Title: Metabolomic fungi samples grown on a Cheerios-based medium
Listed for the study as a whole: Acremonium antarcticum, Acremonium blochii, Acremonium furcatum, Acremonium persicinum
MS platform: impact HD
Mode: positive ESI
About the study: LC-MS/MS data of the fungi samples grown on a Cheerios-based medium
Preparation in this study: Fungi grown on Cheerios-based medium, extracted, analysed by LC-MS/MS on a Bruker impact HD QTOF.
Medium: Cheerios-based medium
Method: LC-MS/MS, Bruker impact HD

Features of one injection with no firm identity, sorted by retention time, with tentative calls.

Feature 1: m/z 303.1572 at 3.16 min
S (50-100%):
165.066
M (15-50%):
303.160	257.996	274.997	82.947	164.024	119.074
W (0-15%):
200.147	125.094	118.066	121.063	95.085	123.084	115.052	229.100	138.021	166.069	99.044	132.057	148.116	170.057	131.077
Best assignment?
Tentative composition C16H24NaO4+. This ion alone may not settle the call. Much of the strong signal is not assigned to this ion.

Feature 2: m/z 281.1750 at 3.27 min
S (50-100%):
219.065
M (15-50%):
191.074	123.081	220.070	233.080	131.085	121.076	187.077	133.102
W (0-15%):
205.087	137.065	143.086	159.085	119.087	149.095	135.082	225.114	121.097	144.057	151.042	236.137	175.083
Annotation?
Tentative composition C16H25O4+. Much of the strong signal is not assigned to this ion.

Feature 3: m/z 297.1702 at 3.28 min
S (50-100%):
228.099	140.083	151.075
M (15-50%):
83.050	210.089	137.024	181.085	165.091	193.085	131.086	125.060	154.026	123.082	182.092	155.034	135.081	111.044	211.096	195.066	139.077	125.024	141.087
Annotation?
C16H25O5+; most likely C16H24O5 as [M+H]+. No structure assigned.
Peaks: 83.050 C5H7O+; 111.044 C6H7O2+; 125.024 C6H5O3+; 125.060 C7H9O2+; 131.086 C10H11+; 135.081 C9H11O+; 137.024 C7H5O3+; 151.075 C9H11O2+; 154.026 C7H6O4+•; 155.034 C7H7O4+; 165.091 C10H13O2+; 193.085 C11H13O3+; 195.066 C10H11O4+; 210.089 C11H14O4+•; 211.096 C11H15O4+
Chance of each structure for C16H24O5 [M+H]+: 0.22 Pseudopestalone, CC(C)=CCC1(O)C2=C(CC(O)C1O)C(=O)CC(C)(C)O2; 0.04 Pestalotheol F, CC1(C)CC(=O)C2=C(CC3CC(C(C)(C)O)OC3C2O)O1; 0.74 other

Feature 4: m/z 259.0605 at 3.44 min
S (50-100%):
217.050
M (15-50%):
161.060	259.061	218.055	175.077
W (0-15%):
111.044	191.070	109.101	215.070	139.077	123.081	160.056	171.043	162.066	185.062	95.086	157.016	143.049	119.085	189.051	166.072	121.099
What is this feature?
Tentative composition C14H11O5+. The call may need more than this one scan.
Peaks: 111.044 C6H7O2+; 143.049 C10H7O+; 161.060 C10H9O2+; 171.043 C11H7O2+; 215.070 C13H11O3+; 217.050 C12H9O4+; 259.061 C14H11O5+ (precursor)
Chance of each structure for C14H10O5 [M+H]+: 0.15 Cc1cc2cc(O)cc(O)c2c2oc(O)cc(=O)c12; 0.85 other

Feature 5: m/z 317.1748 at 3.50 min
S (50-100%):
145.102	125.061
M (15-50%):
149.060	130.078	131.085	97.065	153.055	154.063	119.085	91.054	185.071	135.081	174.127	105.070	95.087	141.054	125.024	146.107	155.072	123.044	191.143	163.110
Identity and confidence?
Tentative composition C19H25O4+.
Peaks: 91.054 C7H7+; 97.065 C6H9O+; 105.070 C8H9+; 119.085 C9H11+; 125.024 C6H5O3+; 125.061 C7H9O2+; 130.078 C10H10+•; 131.085 C10H11+; 135.081 C9H11O+; 141.054 C7H9O3+; 145.102 C11H13+; 149.060 C9H9O2+; 153.055 C8H9O3+; 154.063 C8H10O3+•; 191.143 C13H19O+

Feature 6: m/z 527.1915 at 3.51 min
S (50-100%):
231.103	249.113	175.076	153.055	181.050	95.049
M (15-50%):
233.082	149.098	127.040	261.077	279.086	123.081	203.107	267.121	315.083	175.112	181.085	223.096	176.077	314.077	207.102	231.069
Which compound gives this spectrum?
Low-mass fragments fit 153.055 C8H9O3+, 95.049 C6H7O+. No confident formula. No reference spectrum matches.

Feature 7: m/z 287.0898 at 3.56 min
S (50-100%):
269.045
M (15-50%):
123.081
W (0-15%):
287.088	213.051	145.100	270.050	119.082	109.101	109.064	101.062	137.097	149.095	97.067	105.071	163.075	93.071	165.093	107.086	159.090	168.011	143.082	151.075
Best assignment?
Tentative composition C14H16NaO5+.

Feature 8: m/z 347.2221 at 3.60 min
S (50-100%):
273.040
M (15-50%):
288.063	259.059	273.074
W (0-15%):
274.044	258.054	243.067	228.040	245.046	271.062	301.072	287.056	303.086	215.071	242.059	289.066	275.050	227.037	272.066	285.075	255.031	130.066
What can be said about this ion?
Tentative composition C21H31O4+. This ion alone may not settle the call. Much of the strong signal is not assigned to this ion.

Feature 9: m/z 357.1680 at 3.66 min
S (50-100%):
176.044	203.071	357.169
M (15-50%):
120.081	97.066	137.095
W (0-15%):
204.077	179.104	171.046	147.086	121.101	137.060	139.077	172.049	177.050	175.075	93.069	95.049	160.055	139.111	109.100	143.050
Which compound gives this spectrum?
Low-mass fragments fit 137.060 C8H9O2+, 120.081 C8H10N+, 95.049 C6H7O+. Often a marker: 120.081 (phenylalanine immonium); isomers are possible. No confident formula. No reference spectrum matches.

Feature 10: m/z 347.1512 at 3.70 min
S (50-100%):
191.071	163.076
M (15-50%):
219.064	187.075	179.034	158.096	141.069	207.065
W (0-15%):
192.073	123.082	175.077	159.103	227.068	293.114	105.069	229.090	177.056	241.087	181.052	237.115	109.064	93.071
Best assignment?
No confident formula. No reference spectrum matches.

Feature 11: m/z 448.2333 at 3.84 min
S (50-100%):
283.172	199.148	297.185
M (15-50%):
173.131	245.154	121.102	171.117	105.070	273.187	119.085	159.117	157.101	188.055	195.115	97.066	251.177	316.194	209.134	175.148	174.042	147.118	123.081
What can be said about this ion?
Tentative composition C24H34NO7+.
Peaks: 97.066 C6H9O+; 105.070 C8H9+; 119.085 C9H11+; 121.102 C9H13+; 147.118 C11H15+; 157.101 C12H13+; 159.117 C12H15+; 171.117 C13H15+; 175.148 C13H19+; 188.055 C7H10NO5+; 209.134 C16H17+; 245.154 C16H21O2+; 297.185 C20H25O2+

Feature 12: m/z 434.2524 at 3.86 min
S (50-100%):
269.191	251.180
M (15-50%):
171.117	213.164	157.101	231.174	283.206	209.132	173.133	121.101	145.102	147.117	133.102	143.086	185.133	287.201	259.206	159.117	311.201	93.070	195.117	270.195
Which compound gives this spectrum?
Low-mass fragments fit 173.133 C13H17+, 171.117 C13H15+, 159.117 C12H15+, 157.101 C12H13+, 145.102 C11H13+, 143.086 C11H11+, 133.102 C10H13+, 121.101 C9H13+, 93.070 C7H9+. Tentative formulas, best first: C22H37NNaO6+ (96% of fragment height). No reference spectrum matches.

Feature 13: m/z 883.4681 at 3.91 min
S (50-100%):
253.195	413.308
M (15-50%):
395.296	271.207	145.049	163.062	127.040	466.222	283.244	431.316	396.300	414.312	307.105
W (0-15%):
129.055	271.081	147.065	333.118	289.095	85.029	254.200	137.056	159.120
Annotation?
Tentative composition C45H71O17+. Class: Steroids and steroid derivatives.
Peaks: 85.029 C4H5O2+; 127.040 C6H7O3+; 129.055 C6H9O3+; 145.049 C6H9O4+; 147.065 C6H11O4+; 253.195 C19H25+; 271.081 C12H15O7+; 271.207 C19H27O+; 333.118 C14H21O9+; 395.296 C27H39O2+; 431.316 C27H43O4+; 466.222 C24H34O9+•

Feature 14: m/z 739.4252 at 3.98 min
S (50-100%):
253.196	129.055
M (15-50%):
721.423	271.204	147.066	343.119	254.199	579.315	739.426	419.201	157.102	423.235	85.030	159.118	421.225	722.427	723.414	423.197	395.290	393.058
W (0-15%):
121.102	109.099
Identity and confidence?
Tentative composition C37H64NaO13+.
Peaks: 121.102 C9H13+; 129.055 C6H9O3+; 147.066 C6H11O4+; 157.102 C12H13+; 253.196 C19H25+; 271.204 C17H28NaO+; 343.119 C19H19O6+; 579.315 C29H48NaO10+; 739.426 C37H64NaO13+ (precursor)

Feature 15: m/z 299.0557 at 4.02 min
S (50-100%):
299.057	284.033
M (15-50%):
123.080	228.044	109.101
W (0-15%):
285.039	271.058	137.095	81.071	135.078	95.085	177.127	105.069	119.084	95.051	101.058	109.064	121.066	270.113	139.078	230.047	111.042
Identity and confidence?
Tentative composition C16H11O6+.

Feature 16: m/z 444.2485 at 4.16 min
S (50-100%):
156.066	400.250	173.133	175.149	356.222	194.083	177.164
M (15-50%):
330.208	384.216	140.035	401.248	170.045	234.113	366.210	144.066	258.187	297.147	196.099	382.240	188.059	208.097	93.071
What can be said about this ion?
Low-mass fragments fit 173.133 C13H17+, 156.066 C7H10NO3+, 144.066 C6H10NO3+. No confident formula. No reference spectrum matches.

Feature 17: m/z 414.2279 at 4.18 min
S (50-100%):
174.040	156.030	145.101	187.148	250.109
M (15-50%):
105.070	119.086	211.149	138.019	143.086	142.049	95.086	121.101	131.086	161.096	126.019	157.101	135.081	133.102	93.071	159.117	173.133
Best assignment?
C24H32NO5+; most likely C24H31NO5 as [M+H]+. No structure assigned.
Peaks: 93.071 C7H9+; 95.086 C7H11+; 105.070 C8H9+; 119.086 C9H11+; 121.101 C9H13+; 126.019 C5H4NO3+; 131.086 C10H11+; 133.102 C10H13+; 135.081 C9H11O+; 138.019 C6H4NO3+; 142.049 C6H8NO3+; 143.086 C11H11+; 145.101 C11H13+; 156.030 C6H6NO4+; 157.101 C12H13+; 159.117 C12H15+; 161.096 C11H13O+; 173.133 C13H17+; 174.040 C6H8NO5+; 187.148 C14H19+; 211.149 C16H19+; 250.109 C13H16NO4+

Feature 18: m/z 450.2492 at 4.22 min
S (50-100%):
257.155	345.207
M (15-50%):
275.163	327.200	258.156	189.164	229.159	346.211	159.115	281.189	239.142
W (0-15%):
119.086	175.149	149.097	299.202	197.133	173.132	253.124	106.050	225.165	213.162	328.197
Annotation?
Tentative composition C24H36NO7+.
Peaks: 106.050 C3H8NO3+; 119.086 C9H11+; 149.097 C10H13O+; 173.132 C13H17+; 175.149 C13H19+; 189.164 C14H21+; 197.133 C15H17+; 229.159 C16H21O+; 257.155 C17H21O2+; 345.207 C21H29O4+

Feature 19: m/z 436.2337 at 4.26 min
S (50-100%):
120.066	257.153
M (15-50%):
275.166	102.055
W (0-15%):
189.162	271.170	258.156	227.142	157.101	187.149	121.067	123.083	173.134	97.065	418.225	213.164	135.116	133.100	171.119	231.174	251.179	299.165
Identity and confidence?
C23H34NO7+; most likely C23H33NO7 as [M+H]+. No structure assigned.
Peaks: 97.065 C6H9O+; 102.055 C4H8NO2+; 120.066 C4H10NO3+; 135.116 C10H15+; 157.101 C12H13+; 173.134 C13H17+; 187.149 C14H19+; 213.164 C16H21+; 231.174 C16H23O+; 251.179 C19H23+; 257.153 C17H21O2+; 271.170 C18H23O2+; 275.166 C17H23O3+; 299.165 C19H23O3+

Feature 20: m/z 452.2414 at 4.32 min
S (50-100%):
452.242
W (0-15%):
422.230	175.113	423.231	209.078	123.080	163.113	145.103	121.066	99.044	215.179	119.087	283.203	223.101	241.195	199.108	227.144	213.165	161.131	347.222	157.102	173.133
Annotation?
Tentative composition C25H35NNaO5+. A better scan would help confirm this.
Peaks: 99.044 C5H7O2+; 121.066 C8H9O+; 157.102 C12H13+; 163.113 C11H15O+; 173.133 C13H17+; 175.113 C12H15O+; 209.078 C9H14NaO4+; 213.165 C16H21+; 215.179 C16H23+; 223.101 C15H13NO+•; 227.144 C16H19O+; 241.195 C18H25+; 283.203 C18H28NaO+; 347.222 C21H31O4+; 422.230 C24H33NNaO4+; 452.242 C25H35NNaO5+ (precursor)

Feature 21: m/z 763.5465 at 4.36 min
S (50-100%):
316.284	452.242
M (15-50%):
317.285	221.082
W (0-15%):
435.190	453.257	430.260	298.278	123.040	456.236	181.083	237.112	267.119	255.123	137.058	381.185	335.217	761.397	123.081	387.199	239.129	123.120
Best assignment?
No confident formula. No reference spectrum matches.

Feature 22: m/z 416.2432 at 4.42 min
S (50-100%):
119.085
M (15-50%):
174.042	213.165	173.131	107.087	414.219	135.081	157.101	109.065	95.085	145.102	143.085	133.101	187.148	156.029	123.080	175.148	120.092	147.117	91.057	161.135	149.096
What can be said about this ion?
C24H34NO5+; most likely C24H33NO5 as [M+H]+. No structure assigned. A better scan would help confirm this.
Peaks: 95.085 C7H11+; 109.065 C7H9O+; 119.085 C9H11+; 133.101 C10H13+; 135.081 C9H11O+; 143.085 C11H11+; 145.102 C11H13+; 147.117 C11H15+; 149.096 C10H13O+; 156.029 C6H6NO4+; 157.101 C12H13+; 175.148 C13H19+; 187.148 C14H19+; 213.165 C16H21+
